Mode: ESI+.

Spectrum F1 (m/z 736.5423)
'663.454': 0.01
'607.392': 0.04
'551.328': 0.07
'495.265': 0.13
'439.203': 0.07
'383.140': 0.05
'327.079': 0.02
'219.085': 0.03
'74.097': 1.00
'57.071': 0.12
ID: Small ions: 74.097 C4H12N+. Tentative formulas, best first: C46H75NO4P+, score 0.20. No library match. Retention 5.9 min.

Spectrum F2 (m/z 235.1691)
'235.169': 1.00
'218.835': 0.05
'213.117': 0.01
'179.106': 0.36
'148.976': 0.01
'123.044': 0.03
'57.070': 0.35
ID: Likely 3,5-Ditert-butyl-4-hydroxybenzaldehyde, CC(C)(C)c1cc(C=O)cc(C(C)(C)C)c1O (C15H22O2, [M+H]+). Retention 5.9 min.
Annotated peaks: 57.070: C4H9+ from *C(C)(C)C; 123.044: C7H7O2+; 179.106: C11H15O2+ from *c1cc(C=O)cc(C(C)(C)C)c1O; 235.169: precursor
Possible structures for C15H22O2 [M+H]+ (probability): 3,5-Ditert-butyl-4-hydroxybenzaldehyde, CC(C)(C)c1cc(C=O)cc(C(C)(C)C)c1O: 0.88; 3,5-Di-tert-butylsalicylaldehyde, CC(C)(C)c1cc(C=O)c(O)c(C(C)(C)C)c1: 0.06; other: 0.06

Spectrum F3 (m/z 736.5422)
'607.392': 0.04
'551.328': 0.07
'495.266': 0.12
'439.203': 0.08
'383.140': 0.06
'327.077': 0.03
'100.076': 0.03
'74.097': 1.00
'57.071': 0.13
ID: Small ions: 74.097 C4H12N+. Tentative formulas, best first: C46H75NO4P+, score 0.15. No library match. Retention 6.0 min.

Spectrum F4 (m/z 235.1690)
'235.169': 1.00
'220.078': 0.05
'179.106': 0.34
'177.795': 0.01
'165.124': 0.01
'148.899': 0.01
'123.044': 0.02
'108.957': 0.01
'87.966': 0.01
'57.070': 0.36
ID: Likely 3,5-Ditert-butyl-4-hydroxybenzaldehyde, CC(C)(C)c1cc(C=O)cc(C(C)(C)C)c1O (C15H22O2, [M+H]+). Retention 6.0 min.
Annotated peaks: 57.070: C4H9+ from *C(C)(C)C; 123.044: C7H7O2+; 179.106: C11H15O2+ from *c1cc(C=O)cc(C(C)(C)C)c1O; 235.169: precursor
Possible structures for C15H22O2 [M+H]+ (probability): 3,5-Ditert-butyl-4-hydroxybenzaldehyde, CC(C)(C)c1cc(C=O)cc(C(C)(C)C)c1O: 0.88; 3,5-Di-tert-butylsalicylaldehyde, CC(C)(C)c1cc(C=O)c(O)c(C(C)(C)C)c1: 0.06; other: 0.06

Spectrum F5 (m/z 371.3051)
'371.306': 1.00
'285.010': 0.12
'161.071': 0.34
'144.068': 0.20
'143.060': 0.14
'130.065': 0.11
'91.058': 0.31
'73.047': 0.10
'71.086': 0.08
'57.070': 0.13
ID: Likely formula C24H38N2O ([M+H]+, ion C24H39N2O+). This scan alone may not settle the call. Retention 6.0 min.
Annotated peaks: 57.070: C4H9+; 71.086: C5H11+; 130.065: C9H8N+; 143.060: C9H7N2+; 144.068: C9H8N2+•; 161.071: C9H9N2O+; 371.306: precursor

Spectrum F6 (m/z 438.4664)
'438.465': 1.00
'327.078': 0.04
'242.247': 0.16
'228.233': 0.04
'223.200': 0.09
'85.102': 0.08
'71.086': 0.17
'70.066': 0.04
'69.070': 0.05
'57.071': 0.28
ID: Small ions: 85.102 C6H13+, 71.086 C5H11+, 70.066 C4H8N+. Formula: undetermined. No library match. Retention 6.1 min.

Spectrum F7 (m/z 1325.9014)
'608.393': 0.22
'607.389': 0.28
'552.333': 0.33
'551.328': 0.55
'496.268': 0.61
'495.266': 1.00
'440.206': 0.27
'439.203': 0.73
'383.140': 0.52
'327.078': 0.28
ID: Tentatively Tris(2,4-di-tert-butylphenyl)phosphate, CC(C)(C)c1ccc(OP(=O)(Oc2ccc(C(C)(C)C)cc2C(C)(C)C)Oc2ccc(C(C)(C)C)cc2C(C)(C)C)c(C(C)(C)C)c1 (C42H63O4P, [2M+H]+). This ion alone may not settle the call. Retention 6.1 min.
Annotated peaks: 327.078: C18H16O4P+; 383.140: C22H24O4P+; 439.203: C26H32O4P+; 495.266: C30H40O4P+

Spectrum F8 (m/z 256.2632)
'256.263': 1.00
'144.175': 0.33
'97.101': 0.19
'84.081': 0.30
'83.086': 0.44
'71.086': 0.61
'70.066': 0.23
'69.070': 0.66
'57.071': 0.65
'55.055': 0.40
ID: Likely formula C16H33NO ([M+H]+, ion C16H34NO+). Retention 6.1 min.
Annotated peaks: 55.055: C4H7+; 57.071: C4H9+; 69.070: C5H9+; 70.066: C4H8N+; 71.086: C5H11+; 83.086: C6H11+; 84.081: C5H10N+; 97.101: C7H13+; 144.175: C9H22N+; 256.263: precursor

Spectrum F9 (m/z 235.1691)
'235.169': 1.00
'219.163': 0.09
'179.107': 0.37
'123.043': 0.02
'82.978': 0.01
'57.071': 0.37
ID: Likely 3,5-Ditert-butyl-4-hydroxybenzaldehyde, CC(C)(C)c1cc(C=O)cc(C(C)(C)C)c1O (C15H22O2, [M+H]+). Retention 6.1 min.
Annotated peaks: 57.071: C4H9+ from *C(C)(C)C; 123.043: C7H7O2+; 179.107: C11H15O2+ from *c1cc(C=O)cc(C(C)(C)C)c1O; 235.169: precursor
Possible structures for C15H22O2 [M+H]+ (probability): 3,5-Ditert-butyl-4-hydroxybenzaldehyde, CC(C)(C)c1cc(C=O)cc(C(C)(C)C)c1O: 0.88; 3,5-Di-tert-butylsalicylaldehyde, CC(C)(C)c1cc(C=O)c(O)c(C(C)(C)C)c1: 0.06; other: 0.06

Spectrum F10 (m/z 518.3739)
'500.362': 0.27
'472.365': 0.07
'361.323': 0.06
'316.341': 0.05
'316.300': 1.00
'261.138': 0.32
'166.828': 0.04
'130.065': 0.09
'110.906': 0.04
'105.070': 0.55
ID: Small ions: 130.065 C9H8N+, 105.070 C8H9+. Formula: undetermined. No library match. Retention 6.1 min.

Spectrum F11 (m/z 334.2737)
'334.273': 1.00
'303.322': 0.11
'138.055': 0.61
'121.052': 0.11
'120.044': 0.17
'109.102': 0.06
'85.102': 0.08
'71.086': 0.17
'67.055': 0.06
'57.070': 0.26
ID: Likely formula C21H35NO2 ([M+H]+, ion C21H36NO2+). Retention 6.2 min.
Annotated peaks: 57.070: C4H9+; 67.055: C5H7+; 71.086: C5H11+; 85.102: C6H13+; 109.102: C8H13+; 120.044: C7H6NO+; 121.052: C7H7NO+•; 138.055: C7H8NO2+; 334.273: precursor

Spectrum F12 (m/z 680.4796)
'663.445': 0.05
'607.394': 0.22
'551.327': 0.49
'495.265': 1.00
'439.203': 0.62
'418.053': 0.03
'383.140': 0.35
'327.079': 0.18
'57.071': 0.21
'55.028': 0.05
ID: Likely Tris(2,4-di-tert-butylphenyl)phosphate, CC(C)(C)c1ccc(OP(=O)(Oc2ccc(C(C)(C)C)cc2C(C)(C)C)Oc2ccc(C(C)(C)C)cc2C(C)(C)C)c(C(C)(C)C)c1 (C42H63O4P, [M+NH4]+). Retention 6.2 min.
Annotated peaks: 57.071: C4H9+ from *C(C)(C)C; 327.079: C18H16O4P+; 383.140: C22H24O4P+; 439.203: C26H32O4P+; 495.265: C30H40O4P+; 551.327: C34H48O4P+
Possible structures for C42H63O4P [M+NH4]+ (probability): Tris(2,4-di-tert-butylphenyl)phosphate, CC(C)(C)c1ccc(OP(=O)(Oc2ccc(C(C)(C)C)cc2C(C)(C)C)Oc2ccc(C(C)(C)C)cc2C(C)(C)C)c(C(C)(C)C)c1: 0.83; other: 0.17

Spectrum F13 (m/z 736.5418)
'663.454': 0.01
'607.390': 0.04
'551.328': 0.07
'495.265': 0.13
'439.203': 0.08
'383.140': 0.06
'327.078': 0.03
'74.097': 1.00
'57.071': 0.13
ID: Small ions: 74.097 C4H12N+. Tentative formulas, best first: C46H75NO4P+, score 0.09. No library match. Retention 6.2 min.

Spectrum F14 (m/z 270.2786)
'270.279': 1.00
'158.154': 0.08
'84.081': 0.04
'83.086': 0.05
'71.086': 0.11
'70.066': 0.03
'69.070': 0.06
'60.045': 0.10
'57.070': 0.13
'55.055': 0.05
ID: Likely formula C17H35NO ([M+H]+, ion C17H36NO+). Retention 6.2 min.
Annotated peaks: 55.055: C4H7+; 57.070: C4H9+; 60.045: C2H6NO+; 69.070: C5H9+; 70.066: C4H8N+; 71.086: C5H11+; 83.086: C6H11+; 84.081: C5H10N+; 158.154: C9H20NO+; 270.279: precursor
Possible structures for C17H35NO [M+H]+ (probability): N-(5,9-diethyltridecan-7-ylidene)hydroxylamine, CCCCC(CC)CC(CC(CC)CCCC)=NO: 0.10; 9-nitrosoheptadecane, CCCCCCCCC(CCCCCCCC)N=O: 0.04; other: 0.86

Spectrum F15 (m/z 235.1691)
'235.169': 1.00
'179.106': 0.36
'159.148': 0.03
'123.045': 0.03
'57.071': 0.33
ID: Likely 3,5-Ditert-butyl-4-hydroxybenzaldehyde, CC(C)(C)c1cc(C=O)cc(C(C)(C)C)c1O (C15H22O2, [M+H]+). Retention 6.2 min.
Annotated peaks: 57.071: C4H9+ from *C(C)(C)C; 123.045: C7H7O2+; 179.106: C11H15O2+ from *c1cc(C=O)cc(C(C)(C)C)c1O; 235.169: precursor
Possible structures for C15H22O2 [M+H]+ (probability): 3,5-Ditert-butyl-4-hydroxybenzaldehyde, CC(C)(C)c1cc(C=O)cc(C(C)(C)C)c1O: 0.88; 3,5-Di-tert-butylsalicylaldehyde, CC(C)(C)c1cc(C=O)c(O)c(C(C)(C)C)c1: 0.06; other: 0.06

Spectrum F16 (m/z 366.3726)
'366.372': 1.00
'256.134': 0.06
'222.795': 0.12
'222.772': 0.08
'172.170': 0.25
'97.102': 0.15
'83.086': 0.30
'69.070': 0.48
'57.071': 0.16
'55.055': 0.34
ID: Likely formula C24H47NO ([M+H]+, ion C24H48NO+). Retention 6.3 min.
Annotated peaks: 55.055: C4H7+; 57.071: C4H9+; 69.070: C5H9+; 83.086: C6H11+; 97.102: C7H13+; 172.170: C10H22NO+; 366.372: precursor

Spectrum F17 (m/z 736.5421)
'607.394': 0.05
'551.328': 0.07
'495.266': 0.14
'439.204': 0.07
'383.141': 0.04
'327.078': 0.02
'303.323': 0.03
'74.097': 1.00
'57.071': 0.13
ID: Small ions: 74.097 C4H12N+. Tentative formulas, best first: C46H75NO4P+, score 0.17. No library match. Retention 6.4 min.

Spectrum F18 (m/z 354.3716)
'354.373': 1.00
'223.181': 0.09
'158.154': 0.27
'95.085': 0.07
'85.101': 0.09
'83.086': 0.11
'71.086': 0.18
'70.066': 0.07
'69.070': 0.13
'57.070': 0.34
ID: Likely formula C23H47NO ([M+H]+, ion C23H48NO+). Retention 6.4 min.
Annotated peaks: 57.070: C4H9+; 69.070: C5H9+; 70.066: C4H8N+; 71.086: C5H11+; 83.086: C6H11+; 85.101: C6H13+; 95.085: C7H11+; 158.154: C9H20NO+; 354.373: precursor

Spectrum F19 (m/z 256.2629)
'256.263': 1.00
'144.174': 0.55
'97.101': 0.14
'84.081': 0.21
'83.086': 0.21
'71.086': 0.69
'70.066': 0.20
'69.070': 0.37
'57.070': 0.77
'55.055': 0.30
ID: Likely formula C16H33NO ([M+H]+, ion C16H34NO+). Retention 6.4 min.
Annotated peaks: 55.055: C4H7+; 57.070: C4H9+; 69.070: C5H9+; 70.066: C4H8N+; 71.086: C5H11+; 83.086: C6H11+; 84.081: C5H10N+; 97.101: C7H13+; 144.174: C9H22N+; 256.263: precursor

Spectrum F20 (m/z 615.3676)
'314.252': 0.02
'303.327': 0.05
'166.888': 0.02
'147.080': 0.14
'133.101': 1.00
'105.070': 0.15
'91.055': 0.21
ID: Tentative formulas, best first: C39H51O6+, score 0.73. If right, neutral C39H50O6, [M+H]+. If C39H51O6+: assigned ions: 147.080 C10H11O+, 133.101 C10H13+, 105.070 C8H9+, 91.055 C7H7+. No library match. Retention 6.5 min.

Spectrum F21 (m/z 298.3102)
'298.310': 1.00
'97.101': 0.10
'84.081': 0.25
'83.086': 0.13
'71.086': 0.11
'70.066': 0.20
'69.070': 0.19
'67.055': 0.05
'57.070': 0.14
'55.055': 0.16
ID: Likely formula C19H39NO ([M+H]+, ion C19H40NO+). Retention 6.5 min.
Annotated peaks: 55.055: C4H7+; 57.070: C4H9+; 67.055: C5H7+; 69.070: C5H9+; 70.066: C4H8N+; 71.086: C5H11+; 83.086: C6H11+; 84.081: C5H10N+; 97.101: C7H13+; 298.310: precursor

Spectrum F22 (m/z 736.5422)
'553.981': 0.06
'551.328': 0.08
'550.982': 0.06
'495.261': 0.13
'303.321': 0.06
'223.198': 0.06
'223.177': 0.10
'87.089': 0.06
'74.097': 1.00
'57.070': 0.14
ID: Small ions: 74.097 C4H12N+, 57.070 C4H9+. Formula: undetermined. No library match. Retention 6.5 min.

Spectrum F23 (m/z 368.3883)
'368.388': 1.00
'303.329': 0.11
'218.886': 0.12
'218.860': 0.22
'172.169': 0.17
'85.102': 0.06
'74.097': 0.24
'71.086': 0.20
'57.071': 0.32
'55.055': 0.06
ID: Best ion formula, uncertain: C24H50NO+. Retention 6.6 min.
Annotated peaks: 55.055: C4H7+; 57.071: C4H9+; 71.086: C5H11+; 74.097: C4H12N+; 85.102: C6H13+; 172.169: C10H22NO+; 368.388: precursor

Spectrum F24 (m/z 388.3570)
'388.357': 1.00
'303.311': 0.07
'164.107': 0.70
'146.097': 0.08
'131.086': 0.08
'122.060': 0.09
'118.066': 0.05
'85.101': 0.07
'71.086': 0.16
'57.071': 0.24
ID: Likely formula C26H45NO ([M+H]+, ion C26H46NO+). Retention 6.6 min.
Annotated peaks: 57.071: C4H9+; 71.086: C5H11+; 85.101: C6H13+; 118.066: C8H8N+; 122.060: C7H8NO+; 131.086: C10H11+; 146.097: C10H12N+; 164.107: C10H14NO+; 388.357: precursor

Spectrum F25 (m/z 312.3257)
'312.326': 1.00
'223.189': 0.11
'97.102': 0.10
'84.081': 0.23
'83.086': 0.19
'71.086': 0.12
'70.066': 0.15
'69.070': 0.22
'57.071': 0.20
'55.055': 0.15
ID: Likely formula C20H41NO ([M+H]+, ion C20H42NO+). Retention 6.6 min.
Annotated peaks: 55.055: C4H7+; 57.071: C4H9+; 69.070: C5H9+; 70.066: C4H8N+; 71.086: C5H11+; 83.086: C6H11+; 84.081: C5H10N+; 97.102: C7H13+; 312.326: precursor

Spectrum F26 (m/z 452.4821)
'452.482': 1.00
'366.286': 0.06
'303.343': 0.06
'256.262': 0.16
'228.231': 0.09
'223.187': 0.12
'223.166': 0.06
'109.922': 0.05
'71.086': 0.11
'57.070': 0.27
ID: Best ion formula, uncertain: C30H62NO+. Retention 6.7 min.

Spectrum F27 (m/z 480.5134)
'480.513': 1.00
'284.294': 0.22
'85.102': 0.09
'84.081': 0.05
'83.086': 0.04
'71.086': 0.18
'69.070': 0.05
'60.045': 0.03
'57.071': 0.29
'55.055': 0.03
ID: Likely formula C32H65NO ([M+H]+, ion C32H66NO+). Retention 6.7 min.
Annotated peaks: 55.055: C4H7+; 57.071: C4H9+; 60.045: C2H6NO+; 69.070: C5H9+; 71.086: C5H11+; 83.086: C6H11+; 84.081: C5H10N+; 85.102: C6H13+; 284.294: C18H38NO+; 480.513: precursor

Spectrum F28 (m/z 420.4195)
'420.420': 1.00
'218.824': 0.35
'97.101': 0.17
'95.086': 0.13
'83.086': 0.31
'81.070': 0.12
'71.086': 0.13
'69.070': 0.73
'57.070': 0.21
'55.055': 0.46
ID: Best ion formula, uncertain: C28H54NO+. Retention 6.8 min.
Annotated peaks: 55.055: C4H7+; 57.070: C4H9+; 69.070: C5H9+; 71.086: C5H11+; 81.070: C6H9+; 83.086: C6H11+; 95.086: C7H11+; 97.101: C7H13+; 420.420: precursor

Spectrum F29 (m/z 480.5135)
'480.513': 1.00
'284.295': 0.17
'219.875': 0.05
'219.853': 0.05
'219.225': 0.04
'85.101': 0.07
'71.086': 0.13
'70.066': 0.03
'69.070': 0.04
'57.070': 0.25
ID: Likely formula C32H65NO ([M+H]+, ion C32H66NO+). Retention 6.8 min.
Annotated peaks: 57.070: C4H9+; 69.070: C5H9+; 70.066: C4H8N+; 71.086: C5H11+; 85.101: C6H13+; 284.295: C18H38NO+; 480.513: precursor

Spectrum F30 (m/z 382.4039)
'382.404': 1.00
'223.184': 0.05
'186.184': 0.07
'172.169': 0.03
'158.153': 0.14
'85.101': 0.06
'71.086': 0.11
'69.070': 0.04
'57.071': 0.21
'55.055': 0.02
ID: Likely formula C25H51NO ([M+H]+, ion C25H52NO+). Retention 6.8 min.
Annotated peaks: 55.055: C4H7+; 57.071: C4H9+; 69.070: C5H9+; 71.086: C5H11+; 85.101: C6H13+; 158.153: C9H20NO+; 172.169: C10H22NO+; 186.184: C11H24NO+; 382.404: precursor

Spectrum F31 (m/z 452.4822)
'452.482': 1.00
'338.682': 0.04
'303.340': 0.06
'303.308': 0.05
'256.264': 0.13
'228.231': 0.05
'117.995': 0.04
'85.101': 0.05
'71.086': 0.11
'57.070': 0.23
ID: Likely formula C30H61NO ([M+H]+, ion C30H62NO+). Retention 7.0 min.
Annotated peaks: 57.070: C4H9+; 71.086: C5H11+; 85.101: C6H13+; 256.264: C16H34NO+; 452.482: precursor
Possible structures for C30H61NO [M+H]+ (probability): N,N-di(tetradecyl)acetamide, CCCCCCCCCCCCCCN(CCCCCCCCCCCCCC)C(C)=O: 0.07; N-pentadecyl-N-tetradecylformamide, CCCCCCCCCCCCCCCN(C=O)CCCCCCCCCCCCCC: 0.04; N-tetradecylhexadecanamide, CCCCCCCCCCCCCCCC(=O)NCCCCCCCCCCCCCC: 0.04; other: 0.85

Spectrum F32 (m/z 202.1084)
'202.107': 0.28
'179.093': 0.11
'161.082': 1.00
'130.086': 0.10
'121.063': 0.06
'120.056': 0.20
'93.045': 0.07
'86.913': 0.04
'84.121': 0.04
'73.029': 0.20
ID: The ion is C10H12N5+. This scan alone may not settle the call. Retention 7.6 min.
Annotated peaks: 93.045: C5H5N2+; 120.056: C6H6N3+ (C4H6N2 lost); 161.082: C8H9N4+ (C2H3N lost); 202.107: precursor

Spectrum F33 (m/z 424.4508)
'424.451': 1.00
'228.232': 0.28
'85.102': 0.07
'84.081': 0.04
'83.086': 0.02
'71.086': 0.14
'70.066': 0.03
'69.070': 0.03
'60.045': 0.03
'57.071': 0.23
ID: Likely formula C28H57NO ([M+H]+, ion C28H58NO+). Retention 7.6 min.
Annotated peaks: 57.071: C4H9+; 60.045: C2H6NO+; 69.070: C5H9+; 70.066: C4H8N+; 71.086: C5H11+; 83.086: C6H11+; 84.081: C5H10N+; 85.102: C6H13+; 228.232: C14H30NO+; 424.451: precursor
Possible structures for C28H57NO [M+H]+ (probability): N-tetradecyltetradecan-1-imine oxide, CCCCCCCCCCCCCC=[N+]([O-])CCCCCCCCCCCCCC: 0.18; other: 0.82

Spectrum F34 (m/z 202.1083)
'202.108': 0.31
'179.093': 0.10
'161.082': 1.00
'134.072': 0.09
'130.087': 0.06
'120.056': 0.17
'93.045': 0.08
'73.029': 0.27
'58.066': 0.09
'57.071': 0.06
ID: The ion is C10H12N5+. This scan alone may not settle the call. Retention 7.7 min.
Annotated peaks: 57.071: C4H9+; 58.066: C3H8N+; 93.045: C5H5N2+; 120.056: C6H6N3+ (C4H6N2 lost); 134.072: C7H8N3+ (C3H4N2 lost); 161.082: C8H9N4+ (C2H3N lost); 202.108: precursor

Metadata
Source: Pseudomonas donghuensis
MS platform: Q Exactive HF
Study design: Non-targeted metabolomics compares Pseudomonas donghuensis SVBP6 wild type with a mutant strain, sampled at different growth phases, to find a fungistatic metabolite. Medium-only controls and blanks are included.
Sample metadata: genotype: wild type; strain: SVBP6
Study: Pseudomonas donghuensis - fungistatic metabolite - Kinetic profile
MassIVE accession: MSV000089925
